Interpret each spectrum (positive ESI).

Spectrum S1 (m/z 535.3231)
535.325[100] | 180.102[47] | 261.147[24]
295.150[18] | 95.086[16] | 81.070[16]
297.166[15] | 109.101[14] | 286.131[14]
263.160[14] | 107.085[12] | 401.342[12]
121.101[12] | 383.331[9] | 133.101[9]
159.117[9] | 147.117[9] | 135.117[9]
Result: Fragments with one fitting formula: 159.117 C12H15+, 147.117 C11H15+, 135.117 C10H15+, 133.101 C10H13+, 121.101 C9H13+, 109.101 C8H13+, 107.085 C8H11+, 95.086 C7H11+, 81.070 C6H9+. No formula scored well. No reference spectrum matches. Retention 4.7 min.

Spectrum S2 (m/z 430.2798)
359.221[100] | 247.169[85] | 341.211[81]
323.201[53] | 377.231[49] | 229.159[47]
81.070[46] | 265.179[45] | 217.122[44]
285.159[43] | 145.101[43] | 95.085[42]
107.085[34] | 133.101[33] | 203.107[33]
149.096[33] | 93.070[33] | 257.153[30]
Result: Fragments with one fitting formula: 149.096 C10H13O+, 145.101 C11H13+, 133.101 C10H13+, 107.085 C8H11+, 95.085 C7H11+, 93.070 C7H9+, 81.070 C6H9+. No formula scored well. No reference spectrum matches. Retention 4.7 min.

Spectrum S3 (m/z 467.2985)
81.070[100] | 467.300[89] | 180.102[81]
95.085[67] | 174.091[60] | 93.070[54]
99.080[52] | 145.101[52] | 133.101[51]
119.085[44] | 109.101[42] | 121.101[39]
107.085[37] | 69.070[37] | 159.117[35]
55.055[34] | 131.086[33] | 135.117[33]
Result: Best ion formula, uncertain: C26H43O7+. Retention 4.7 min.
Fragment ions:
55.055 = C4H7+
69.070 = C5H9+
81.070 = C6H9+
93.070 = C7H9+
95.085 = C7H11+
99.080 = C6H11O+
107.085 = C8H11+
109.101 = C8H13+
119.085 = C9H11+
121.101 = C9H13+
131.086 = C10H11+
133.101 = C10H13+
135.117 = C10H15+
145.101 = C11H13+
159.117 = C12H15+
467.300 = C26H43O7+ precursor

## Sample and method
Species: Homo sapiens
MS platform: Q Exactive
Treatment: stored dry (no buffer)
Material: stool
Method: C18 RP UHPLC positive, Q Exactive
Project: Neurogerm Core buffer-stored samples.
